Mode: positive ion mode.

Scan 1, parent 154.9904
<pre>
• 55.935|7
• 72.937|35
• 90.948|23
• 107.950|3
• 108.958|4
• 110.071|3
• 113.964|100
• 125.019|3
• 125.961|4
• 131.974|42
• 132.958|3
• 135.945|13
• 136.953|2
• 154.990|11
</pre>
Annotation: Reads as inorganic or metal-containing ion. (p = 0.80). It comes off at 0.6 min.

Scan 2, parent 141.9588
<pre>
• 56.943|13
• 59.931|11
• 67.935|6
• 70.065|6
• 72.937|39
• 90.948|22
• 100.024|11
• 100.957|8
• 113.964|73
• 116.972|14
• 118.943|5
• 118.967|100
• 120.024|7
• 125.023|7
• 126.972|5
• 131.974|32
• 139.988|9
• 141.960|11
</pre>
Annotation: Reads as inorganic or metal-containing ion. (p = 0.80). It comes off at 0.6 min.

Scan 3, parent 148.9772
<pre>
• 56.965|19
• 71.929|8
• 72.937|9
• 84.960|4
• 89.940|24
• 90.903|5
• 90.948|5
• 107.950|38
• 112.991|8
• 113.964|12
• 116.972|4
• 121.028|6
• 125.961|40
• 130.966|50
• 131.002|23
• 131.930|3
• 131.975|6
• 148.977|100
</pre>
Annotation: Reads as inorganic or metal-containing ion. (p = 0.80). It comes off at 0.6 min.

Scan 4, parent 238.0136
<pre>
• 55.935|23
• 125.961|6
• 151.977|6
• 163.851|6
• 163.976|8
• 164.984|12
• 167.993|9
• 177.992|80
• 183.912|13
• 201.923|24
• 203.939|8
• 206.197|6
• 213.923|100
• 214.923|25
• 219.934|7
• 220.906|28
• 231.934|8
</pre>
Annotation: Reads as inorganic or metal-containing ion. (p = 0.80). It comes off at 0.6 min.

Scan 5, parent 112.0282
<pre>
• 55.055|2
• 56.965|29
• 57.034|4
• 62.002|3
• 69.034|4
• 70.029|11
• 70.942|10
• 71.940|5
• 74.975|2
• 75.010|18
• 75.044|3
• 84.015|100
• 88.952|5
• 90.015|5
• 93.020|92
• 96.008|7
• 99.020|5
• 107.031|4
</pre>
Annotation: No annotation. It comes off at 0.6 min.

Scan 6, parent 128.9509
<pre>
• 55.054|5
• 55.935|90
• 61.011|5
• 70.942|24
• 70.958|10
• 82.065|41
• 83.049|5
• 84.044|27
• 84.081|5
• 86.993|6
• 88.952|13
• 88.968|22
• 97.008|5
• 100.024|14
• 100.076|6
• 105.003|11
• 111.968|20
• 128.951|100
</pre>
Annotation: Likely iron adduct ion: FeC2H3NO2+. (p = 0.97). It comes off at 0.6 min.

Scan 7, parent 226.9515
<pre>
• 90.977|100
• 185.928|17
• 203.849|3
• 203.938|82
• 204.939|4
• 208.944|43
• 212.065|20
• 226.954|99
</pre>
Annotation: Reads as inorganic or metal-containing ion. (p = 0.80). It comes off at 0.6 min.

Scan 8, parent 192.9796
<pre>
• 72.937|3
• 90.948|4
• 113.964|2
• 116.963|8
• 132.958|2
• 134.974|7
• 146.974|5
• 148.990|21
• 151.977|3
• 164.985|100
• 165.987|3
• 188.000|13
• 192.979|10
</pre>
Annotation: Reads as inorganic or metal-containing ion. (p = 0.80). It comes off at 0.6 min.

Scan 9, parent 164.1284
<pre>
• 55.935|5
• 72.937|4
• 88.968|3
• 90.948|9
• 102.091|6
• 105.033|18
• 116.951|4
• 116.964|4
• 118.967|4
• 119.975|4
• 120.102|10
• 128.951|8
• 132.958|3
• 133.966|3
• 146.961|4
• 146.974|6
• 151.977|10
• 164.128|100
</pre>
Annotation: Tentative composition C7H18NO3+. This spectrum alone may not be enough to confirm it. It comes off at 0.6 min.

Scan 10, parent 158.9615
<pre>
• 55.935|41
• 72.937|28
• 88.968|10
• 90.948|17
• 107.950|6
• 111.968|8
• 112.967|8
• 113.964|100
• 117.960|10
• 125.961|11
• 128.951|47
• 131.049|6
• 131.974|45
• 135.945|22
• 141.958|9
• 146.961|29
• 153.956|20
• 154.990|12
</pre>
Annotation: Reads as inorganic or metal-containing ion. (p = 0.80). It comes off at 0.5 min.

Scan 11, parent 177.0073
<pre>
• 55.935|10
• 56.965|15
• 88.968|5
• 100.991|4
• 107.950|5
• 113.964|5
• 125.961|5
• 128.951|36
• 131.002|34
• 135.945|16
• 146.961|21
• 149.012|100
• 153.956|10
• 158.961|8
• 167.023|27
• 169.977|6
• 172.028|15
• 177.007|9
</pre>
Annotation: Reads as metal adduct ion. (p = 0.88). It comes off at 0.6 min.

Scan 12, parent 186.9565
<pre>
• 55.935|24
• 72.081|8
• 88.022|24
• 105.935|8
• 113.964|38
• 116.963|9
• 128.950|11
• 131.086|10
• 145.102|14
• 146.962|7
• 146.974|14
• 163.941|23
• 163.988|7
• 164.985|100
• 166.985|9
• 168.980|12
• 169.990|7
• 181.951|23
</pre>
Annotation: Reads as inorganic or metal-containing ion. (p = 0.80). It comes off at 0.5 min.

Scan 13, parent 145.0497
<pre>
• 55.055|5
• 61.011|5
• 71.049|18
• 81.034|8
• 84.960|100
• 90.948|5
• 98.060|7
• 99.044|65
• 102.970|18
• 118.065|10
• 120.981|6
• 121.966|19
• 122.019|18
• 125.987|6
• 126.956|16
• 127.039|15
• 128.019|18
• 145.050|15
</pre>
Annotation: Tentative composition C6H9O4+. Some main peaks are unassigned, so the spectrum may be mixed. It comes off at 0.5 min.

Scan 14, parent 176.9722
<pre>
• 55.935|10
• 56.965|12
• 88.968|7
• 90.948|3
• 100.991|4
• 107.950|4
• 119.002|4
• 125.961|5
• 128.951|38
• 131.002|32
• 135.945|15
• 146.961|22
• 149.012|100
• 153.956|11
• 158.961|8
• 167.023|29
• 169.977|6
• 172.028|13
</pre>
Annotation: Reads as inorganic or metal-containing ion. (p = 0.80). It comes off at 0.6 min.

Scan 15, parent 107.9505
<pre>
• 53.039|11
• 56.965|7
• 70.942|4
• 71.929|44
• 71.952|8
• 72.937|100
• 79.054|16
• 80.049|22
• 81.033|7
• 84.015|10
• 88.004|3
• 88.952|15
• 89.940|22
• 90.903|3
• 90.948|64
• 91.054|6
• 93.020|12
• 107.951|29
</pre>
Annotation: Reads as inorganic or metal-containing ion. (p = 0.80). It comes off at 0.6 min.

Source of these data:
Acquired on: Q Exactive
Run type: blank
Method: LC-MS/MS, Q Exactive, DDA
Project: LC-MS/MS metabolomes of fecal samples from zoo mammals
